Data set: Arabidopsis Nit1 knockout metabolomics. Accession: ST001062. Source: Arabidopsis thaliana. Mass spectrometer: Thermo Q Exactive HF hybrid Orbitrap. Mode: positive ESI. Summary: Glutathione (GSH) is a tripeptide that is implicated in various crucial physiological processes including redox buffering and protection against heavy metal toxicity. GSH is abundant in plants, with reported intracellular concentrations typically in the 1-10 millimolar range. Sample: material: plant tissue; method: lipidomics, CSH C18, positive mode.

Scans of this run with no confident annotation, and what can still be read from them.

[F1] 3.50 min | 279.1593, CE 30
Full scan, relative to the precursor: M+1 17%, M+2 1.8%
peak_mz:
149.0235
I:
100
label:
C8H5O3+
What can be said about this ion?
[M+H]+ of C16H22O4; a weak lead is Dibutyl phthalate, CCCCOC(=O)c1ccccc1C(=O)OCCCC or something close to it. Class: Benzene and substituted derivatives.
Structure candidates for C16H22O4 [M+H]+, most likely first: Dibutyl phthalate, CCCCOC(=O)c1ccccc1C(=O)OCCCC (0.48); Diisobutyl phthalate, CC(C)COC(=O)c1ccccc1C(=O)OCC(C)C (0.07); Octyl hydrogen phthalate, CCCCCCCCOC(=O)c1ccccc1C(=O)O (0.06); MEHP, CCCCC(CC)COC(=O)c1ccccc1C(=O)O (0.04); something else (0.35)

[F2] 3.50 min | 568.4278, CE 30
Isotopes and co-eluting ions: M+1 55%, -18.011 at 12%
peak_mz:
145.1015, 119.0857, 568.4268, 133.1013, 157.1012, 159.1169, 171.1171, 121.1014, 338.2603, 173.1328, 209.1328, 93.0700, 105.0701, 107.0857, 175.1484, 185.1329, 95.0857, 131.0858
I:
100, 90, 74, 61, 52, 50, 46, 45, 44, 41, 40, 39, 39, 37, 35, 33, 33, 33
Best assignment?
By mass alone: 173.1328 C13H17+, 171.1171 C13H15+, 159.1169 C12H15+, 157.1012 C12H13+, 145.1015 C11H13+, 133.1013 C10H13+, 131.0858 C10H11+, 121.1014 C9H13+, 119.0857 C9H11+, 107.0857 C8H11+, 105.0701 C8H9+, 95.0857 C7H11+, 93.0700 C7H9+. Tentative formulas, best first: C36H59NO2P+ (score 0.12, explains 100%).

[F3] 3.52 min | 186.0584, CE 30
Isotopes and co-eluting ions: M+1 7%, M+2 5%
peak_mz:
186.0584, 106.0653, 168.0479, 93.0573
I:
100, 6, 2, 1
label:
precursor, C7H8N+ (loss of CH4O2S), C8H10NOS+ (loss of H2O), C6H7N+•
Best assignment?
Best ion formula, uncertain: C8H12NO2S+. The call may need more than this one scan.

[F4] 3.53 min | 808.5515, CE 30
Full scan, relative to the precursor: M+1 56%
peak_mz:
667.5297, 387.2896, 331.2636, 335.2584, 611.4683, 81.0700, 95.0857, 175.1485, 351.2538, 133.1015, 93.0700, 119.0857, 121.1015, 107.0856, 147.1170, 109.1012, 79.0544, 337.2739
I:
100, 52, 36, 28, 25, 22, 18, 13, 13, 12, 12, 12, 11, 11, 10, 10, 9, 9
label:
C43H71O5+, C25H39O3+, C22H35O2+, C21H35O3+, C39H63O5+, C6H9+, C7H11+, C13H19+, C21H35O4+, C10H13+, C7H9+, C9H11+, C9H13+, C8H11+, C11H15+, C8H13+, C6H7+, C21H37O3+
Best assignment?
Best ion formula, uncertain: C45H79NO9P+. Class: Glycerophospholipids.

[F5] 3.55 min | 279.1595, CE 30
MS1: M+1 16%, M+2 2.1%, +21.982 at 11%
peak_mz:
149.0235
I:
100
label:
C8H5O3+
Identity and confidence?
[M+H]+ of C16H22O4; a weak lead is Dibutyl phthalate, CCCCOC(=O)c1ccccc1C(=O)OCCCC or something close to it. Class: Benzene and substituted derivatives.
Structure candidates for C16H22O4 [M+H]+, most likely first: Dibutyl phthalate, CCCCOC(=O)c1ccccc1C(=O)OCCCC (0.48); Diisobutyl phthalate, CC(C)COC(=O)c1ccccc1C(=O)OCC(C)C (0.07); Octyl hydrogen phthalate, CCCCCCCCOC(=O)c1ccccc1C(=O)O (0.05); MEHP, CCCCC(CC)COC(=O)c1ccccc1C(=O)O (0.04); something else (0.36)

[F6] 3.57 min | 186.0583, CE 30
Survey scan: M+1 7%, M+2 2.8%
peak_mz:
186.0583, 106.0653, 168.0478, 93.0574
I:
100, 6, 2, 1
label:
precursor, C7H8N+ (loss of CH4O2S), C8H10NOS+ (loss of H2O), C6H7N+•
What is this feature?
Best ion formula, uncertain: C8H12NO2S+. The call may need more than this one scan.

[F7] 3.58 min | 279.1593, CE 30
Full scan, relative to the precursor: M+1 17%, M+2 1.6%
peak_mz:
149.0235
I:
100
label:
C8H5O3+
Best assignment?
[M+H]+ of C16H22O4; a weak lead is Dibutyl phthalate, CCCCOC(=O)c1ccccc1C(=O)OCCCC or something close to it. Class: Benzene and substituted derivatives.
Structure candidates for C16H22O4 [M+H]+, most likely first: Dibutyl phthalate, CCCCOC(=O)c1ccccc1C(=O)OCCCC (0.48); Diisobutyl phthalate, CC(C)COC(=O)c1ccccc1C(=O)OCC(C)C (0.07); Octyl hydrogen phthalate, CCCCCCCCOC(=O)c1ccccc1C(=O)O (0.05); MEHP, CCCCC(CC)COC(=O)c1ccccc1C(=O)O (0.03); something else (0.37)

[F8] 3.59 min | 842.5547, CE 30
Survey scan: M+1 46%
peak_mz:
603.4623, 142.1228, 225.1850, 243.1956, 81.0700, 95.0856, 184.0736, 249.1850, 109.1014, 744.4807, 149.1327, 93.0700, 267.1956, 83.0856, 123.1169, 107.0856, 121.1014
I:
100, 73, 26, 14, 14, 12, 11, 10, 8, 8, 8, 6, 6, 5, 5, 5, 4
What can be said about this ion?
By mass alone: 149.1327 C11H17+, 142.1228 C8H16NO+, 109.1014 C8H13+, 95.0856 C7H11+, 93.0700 C7H9+, 83.0856 C6H11+, 81.0700 C6H9+.

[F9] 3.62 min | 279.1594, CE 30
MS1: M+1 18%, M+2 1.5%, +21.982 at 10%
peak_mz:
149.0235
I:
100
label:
C8H5O3+
Identity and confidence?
[M+H]+ of C16H22O4; a weak lead is Dibutyl phthalate, CCCCOC(=O)c1ccccc1C(=O)OCCCC or something close to it.
Structure candidates for C16H22O4 [M+H]+, most likely first: Dibutyl phthalate, CCCCOC(=O)c1ccccc1C(=O)OCCCC (0.47); Diisobutyl phthalate, CC(C)COC(=O)c1ccccc1C(=O)OCC(C)C (0.08); Octyl hydrogen phthalate, CCCCCCCCOC(=O)c1ccccc1C(=O)O (0.05); MEHP, CCCCC(CC)COC(=O)c1ccccc1C(=O)O (0.04); something else (0.36)

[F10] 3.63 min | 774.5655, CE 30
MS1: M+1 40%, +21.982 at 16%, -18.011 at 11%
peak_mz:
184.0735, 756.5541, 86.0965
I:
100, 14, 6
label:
C5H15NO4P+, C42H79NO8P+ (loss of H2O), C5H12N+
Best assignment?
Probably PC 34:2;O, C42H80NO9P, as [M+H]+.

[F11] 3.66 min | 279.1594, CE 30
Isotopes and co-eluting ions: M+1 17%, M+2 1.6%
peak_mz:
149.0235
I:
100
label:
C8H5O3+
What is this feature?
[M+H]+ of C16H22O4; a weak lead is Dibutyl phthalate, CCCCOC(=O)c1ccccc1C(=O)OCCCC or something close to it. Class: Benzene and substituted derivatives.
Structure candidates for C16H22O4 [M+H]+, most likely first: Dibutyl phthalate, CCCCOC(=O)c1ccccc1C(=O)OCCCC (0.48); Diisobutyl phthalate, CC(C)COC(=O)c1ccccc1C(=O)OCC(C)C (0.07); Octyl hydrogen phthalate, CCCCCCCCOC(=O)c1ccccc1C(=O)O (0.05); MEHP, CCCCC(CC)COC(=O)c1ccccc1C(=O)O (0.04); something else (0.36)

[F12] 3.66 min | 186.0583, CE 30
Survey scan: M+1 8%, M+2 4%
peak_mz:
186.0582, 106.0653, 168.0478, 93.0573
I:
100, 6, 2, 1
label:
precursor, C7H8N+ (loss of CH4O2S), C8H10NOS+ (loss of H2O), C6H7N+•
What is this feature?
Best ion formula, uncertain: C8H12NO2S+. The call may need more than this one scan.

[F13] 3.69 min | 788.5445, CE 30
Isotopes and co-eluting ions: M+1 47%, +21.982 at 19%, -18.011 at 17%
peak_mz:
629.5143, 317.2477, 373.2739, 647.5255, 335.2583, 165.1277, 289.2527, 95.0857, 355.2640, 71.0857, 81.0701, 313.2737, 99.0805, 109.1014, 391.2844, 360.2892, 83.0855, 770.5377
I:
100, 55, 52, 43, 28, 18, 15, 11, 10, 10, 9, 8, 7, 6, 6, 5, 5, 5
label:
C40H69O5+, C21H33O2+, C24H37O3+, C40H71O6+, C21H35O3+, C11H17O+, C20H33O+, C7H11+, C24H35O2+, C5H11+, C6H9+, C19H37O3+, C6H11O+, C8H13+, C24H39O4+, C23H38NO2+, C6H11+, -
What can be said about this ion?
Best ion formula, uncertain: C42H79NO10P+.

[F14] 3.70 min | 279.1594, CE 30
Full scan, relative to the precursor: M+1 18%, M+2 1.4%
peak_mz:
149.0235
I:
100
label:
C8H5O3+
Annotation?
[M+H]+ of C16H22O4; a weak lead is Dibutyl phthalate, CCCCOC(=O)c1ccccc1C(=O)OCCCC or something close to it. Class: Benzene and substituted derivatives.
Structure candidates for C16H22O4 [M+H]+, most likely first: Dibutyl phthalate, CCCCOC(=O)c1ccccc1C(=O)OCCCC (0.47); Diisobutyl phthalate, CC(C)COC(=O)c1ccccc1C(=O)OCC(C)C (0.07); Octyl hydrogen phthalate, CCCCCCCCOC(=O)c1ccccc1C(=O)O (0.06); MEHP, CCCCC(CC)COC(=O)c1ccccc1C(=O)O (0.04); something else (0.36)

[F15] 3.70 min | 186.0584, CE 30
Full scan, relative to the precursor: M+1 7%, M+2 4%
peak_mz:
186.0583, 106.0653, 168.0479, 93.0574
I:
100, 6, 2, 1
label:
precursor, C7H8N+ (loss of CH4O2S), C8H10NOS+ (loss of H2O), C6H7N+•
Identity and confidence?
Best ion formula, uncertain: C8H12NO2S+. The call may need more than this one scan.
